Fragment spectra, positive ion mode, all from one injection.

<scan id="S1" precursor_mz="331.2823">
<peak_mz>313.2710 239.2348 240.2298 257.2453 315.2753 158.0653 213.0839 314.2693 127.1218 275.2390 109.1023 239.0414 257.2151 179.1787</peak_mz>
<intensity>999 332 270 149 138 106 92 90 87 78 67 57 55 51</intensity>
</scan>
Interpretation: Tentatively the lipid MG 16:0 (C19H38O4, [M+H]+). Retention 7.1 min.
Fragment ions: 109.1023 C8H13+ | 179.1787 C13H23+ (C6H16O4 lost) | 239.2348 C16H31O+ (C3H8O3 lost) | 257.2453 C16H33O2+ (C3H6O2 lost) | 313.2710 C19H37O3+ (H2O lost)

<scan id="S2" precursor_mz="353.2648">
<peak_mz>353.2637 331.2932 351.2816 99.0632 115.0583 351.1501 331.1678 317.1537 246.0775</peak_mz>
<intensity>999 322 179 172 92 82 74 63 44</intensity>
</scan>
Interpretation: Composition C19H38NaO4+; not identified further. This ion alone may not settle the call. Retention 7.1 min.

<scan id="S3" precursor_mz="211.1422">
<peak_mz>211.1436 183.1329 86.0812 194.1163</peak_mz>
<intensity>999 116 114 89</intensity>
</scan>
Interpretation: Composition C11H19N2O2+; not identified further. A better scan would help confirm this. Retention 7.2 min.

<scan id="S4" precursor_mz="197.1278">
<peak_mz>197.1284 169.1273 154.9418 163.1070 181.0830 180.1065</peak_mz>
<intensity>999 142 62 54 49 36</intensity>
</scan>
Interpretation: Ion formula probably C10H17N2O2+. Retention 7.2 min.

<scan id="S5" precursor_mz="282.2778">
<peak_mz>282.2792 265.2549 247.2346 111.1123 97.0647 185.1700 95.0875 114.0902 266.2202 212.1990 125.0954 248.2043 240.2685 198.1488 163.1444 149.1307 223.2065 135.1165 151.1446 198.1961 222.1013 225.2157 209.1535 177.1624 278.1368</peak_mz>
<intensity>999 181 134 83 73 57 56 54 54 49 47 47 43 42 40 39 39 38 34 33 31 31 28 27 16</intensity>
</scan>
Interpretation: Ion C18H36NO+, likely [M+H]+ of C18H35NO; structure open. Retention 7.3 min.

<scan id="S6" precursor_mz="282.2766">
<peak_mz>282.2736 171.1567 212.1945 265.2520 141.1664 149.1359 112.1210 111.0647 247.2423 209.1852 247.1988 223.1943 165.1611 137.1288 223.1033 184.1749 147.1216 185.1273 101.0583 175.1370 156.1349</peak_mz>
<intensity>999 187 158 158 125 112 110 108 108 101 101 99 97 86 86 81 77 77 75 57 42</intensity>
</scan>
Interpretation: Mass differences fit NH3 to 265.2520, H2O + NH3 to 247.2423. No confident formula. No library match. Retention 7.3 min.

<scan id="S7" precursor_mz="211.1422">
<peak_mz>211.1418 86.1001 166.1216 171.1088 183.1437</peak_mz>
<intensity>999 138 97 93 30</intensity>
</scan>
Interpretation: Ion formula probably C11H19N2O2+. A better scan would help confirm this. Retention 7.4 min.

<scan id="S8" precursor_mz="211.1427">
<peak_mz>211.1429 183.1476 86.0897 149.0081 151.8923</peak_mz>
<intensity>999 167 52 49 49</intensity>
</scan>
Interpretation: Ion formula probably C11H19N2O2+. Retention 7.5 min.
Fragment ions: 183.1476 C10H19N2O+ (CO lost) | 211.1429 C11H19N2O2+ precursor
Ranked candidates for C11H18N2O2 [M+H]+: Cyclo(proline-leucine), CC(C)CC1NC(=O)C2CCCN2C1=O 30% | none of these 70%

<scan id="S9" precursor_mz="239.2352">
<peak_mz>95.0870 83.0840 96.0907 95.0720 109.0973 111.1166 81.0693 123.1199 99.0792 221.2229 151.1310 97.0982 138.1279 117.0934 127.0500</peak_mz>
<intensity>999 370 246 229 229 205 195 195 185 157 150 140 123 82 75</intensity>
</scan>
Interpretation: Tentatively the lipid FOH 16:2 (C16H30O, [M+H]+). Retention 7.6 min.
Fragment ions: 81.0693 C6H9+ (C10H22O lost) | 83.0840 C6H11+ (C10H20O lost) | 95.0870 C7H11+ (C9H20O lost) | 99.0792 C6H11O+ (C10H20 lost) | 111.1166 C8H15+ (C8H16O lost)

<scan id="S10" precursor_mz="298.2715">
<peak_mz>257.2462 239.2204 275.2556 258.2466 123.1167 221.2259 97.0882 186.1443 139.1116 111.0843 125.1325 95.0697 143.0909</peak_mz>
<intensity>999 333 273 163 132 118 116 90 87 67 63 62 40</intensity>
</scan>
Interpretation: Composition C18H36NO2+; not identified further. A better scan would help confirm this. Retention 7.7 min.
Fragment ions: 123.1167 C9H15+ (C9H21NO2 lost) | 125.1325 C9H17+ (C9H19NO2 lost) | 139.1116 C9H15O+ (C9H21NO lost) | 221.2259 C16H29+ (C2H7NO2 lost) | 257.2462 C16H33O2+ (C2H3N lost)

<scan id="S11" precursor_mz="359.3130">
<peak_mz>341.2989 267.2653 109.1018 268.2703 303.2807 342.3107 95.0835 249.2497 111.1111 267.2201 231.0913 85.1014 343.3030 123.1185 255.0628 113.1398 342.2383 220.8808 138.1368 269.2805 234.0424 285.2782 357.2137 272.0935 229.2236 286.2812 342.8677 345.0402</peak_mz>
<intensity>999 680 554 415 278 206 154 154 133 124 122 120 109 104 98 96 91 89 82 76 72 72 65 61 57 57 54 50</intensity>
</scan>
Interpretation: Composition C21H43O4+; not identified further. Retention 7.7 min.

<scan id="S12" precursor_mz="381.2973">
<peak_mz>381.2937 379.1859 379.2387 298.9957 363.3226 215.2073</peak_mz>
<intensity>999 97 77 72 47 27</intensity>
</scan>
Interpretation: Composition C21H42NaO4+; not identified further. This ion alone may not settle the call. Retention 7.7 min.

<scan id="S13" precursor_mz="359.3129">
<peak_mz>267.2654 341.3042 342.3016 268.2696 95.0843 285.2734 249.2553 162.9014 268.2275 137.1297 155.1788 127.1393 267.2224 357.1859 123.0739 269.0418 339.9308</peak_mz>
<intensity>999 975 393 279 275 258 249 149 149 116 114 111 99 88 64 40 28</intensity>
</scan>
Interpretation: Tentatively the lipid MG 18:0 (C21H42O4, [M+H]+). A better scan would help confirm this. Retention 7.9 min.
Fragment ions: 95.0843 C7H11+ | 155.1788 C11H23+ | 249.2553 C18H33+ (C3H10O4 lost) | 267.2654 C18H35O+ (C3H8O3 lost) | 341.3042 C21H41O3+ (H2O lost)

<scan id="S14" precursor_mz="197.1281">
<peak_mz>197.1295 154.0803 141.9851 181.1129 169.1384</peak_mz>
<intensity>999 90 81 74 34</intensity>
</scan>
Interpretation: Ion formula probably C10H17N2O2+. A better scan would help confirm this. Retention 7.9 min.

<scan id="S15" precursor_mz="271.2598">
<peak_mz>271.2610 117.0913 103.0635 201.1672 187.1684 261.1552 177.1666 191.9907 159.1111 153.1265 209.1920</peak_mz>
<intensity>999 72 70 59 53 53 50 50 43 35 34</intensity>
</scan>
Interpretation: Ion formula probably C17H35O2+. A better scan would help confirm this. Retention 7.9 min.

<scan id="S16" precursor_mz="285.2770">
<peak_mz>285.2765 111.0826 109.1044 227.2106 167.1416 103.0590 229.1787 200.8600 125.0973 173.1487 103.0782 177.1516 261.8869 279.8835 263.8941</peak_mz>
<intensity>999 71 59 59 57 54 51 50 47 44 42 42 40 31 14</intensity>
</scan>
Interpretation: Ion formula probably C18H37O2+. A better scan would help confirm this. Retention 8.2 min.

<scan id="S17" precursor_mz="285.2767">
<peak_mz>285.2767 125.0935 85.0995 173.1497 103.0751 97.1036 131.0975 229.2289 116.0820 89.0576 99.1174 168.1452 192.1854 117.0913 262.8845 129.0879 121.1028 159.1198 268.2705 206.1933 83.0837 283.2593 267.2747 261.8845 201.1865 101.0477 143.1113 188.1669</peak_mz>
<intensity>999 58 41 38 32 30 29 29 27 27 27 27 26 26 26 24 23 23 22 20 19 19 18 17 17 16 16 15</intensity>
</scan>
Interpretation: Composition C18H37O2+; not identified further. A better scan would help confirm this. Retention 8.2 min.

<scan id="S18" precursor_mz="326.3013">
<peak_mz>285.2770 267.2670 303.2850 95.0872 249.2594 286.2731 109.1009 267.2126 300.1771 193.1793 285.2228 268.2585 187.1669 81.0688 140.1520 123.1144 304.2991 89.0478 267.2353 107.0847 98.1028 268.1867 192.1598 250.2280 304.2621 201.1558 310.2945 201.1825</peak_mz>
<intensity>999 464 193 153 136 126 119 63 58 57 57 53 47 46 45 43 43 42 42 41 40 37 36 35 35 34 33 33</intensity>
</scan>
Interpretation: Composition C20H40NO2+; not identified further. A better scan would help confirm this. Retention 8.2 min.
Fragment ions: 81.0688 C6H9+ | 95.0872 C7H11+ | 107.0847 C8H11+ | 109.1009 C8H13+ | 187.1669 C11H23O2+ (C9H17N lost) | 249.2594 C18H33+ (C2H7NO2 lost) | 267.2670 C18H35O+ (C2H5NO lost) | 285.2770 C18H37O2+ (C2H3N lost) | 286.2731 C17H36NO2+ (C3H4 lost)

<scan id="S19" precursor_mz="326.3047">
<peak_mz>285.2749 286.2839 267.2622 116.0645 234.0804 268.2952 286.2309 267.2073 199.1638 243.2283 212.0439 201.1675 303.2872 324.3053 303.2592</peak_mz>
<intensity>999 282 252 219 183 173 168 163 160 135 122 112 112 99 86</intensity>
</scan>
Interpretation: Ion formula probably C20H40NO2+. Much of the strong signal is not assigned to this ion. Retention 8.2 min.

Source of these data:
Organism or sample type: Staphylococcus pasteuri
Mass spectrometer: maXis
Material: bacterial culture supernatant extract
Setting: healthy human skin isolate
Extract: methanol
Medium: Tryptic Soy Broth
Project: Staphylococcus healthy skin isolates
